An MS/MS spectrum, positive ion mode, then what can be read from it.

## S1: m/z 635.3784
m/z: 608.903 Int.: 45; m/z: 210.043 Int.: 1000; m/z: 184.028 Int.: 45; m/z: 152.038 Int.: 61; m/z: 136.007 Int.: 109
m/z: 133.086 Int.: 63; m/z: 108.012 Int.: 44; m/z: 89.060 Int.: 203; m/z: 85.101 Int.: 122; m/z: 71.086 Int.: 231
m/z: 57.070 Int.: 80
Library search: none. No confident formula. Fragments with one fitting formula: 133.086 C6H13O3+, 89.060 C4H9O2+, 85.101 C6H13+, 71.086 C5H11+, 57.070 C4H9+. Commonly read as 89.060 (polyethylene glycol unit), though other structures fit. Retention 278 s.

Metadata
Organism: Mus musculus
MS platform: Q Exactive
Material: feces
Treatment: mono-colonized with Clostridium sporogenes
Dataset: Mono-Colonized GF Reporter Mice
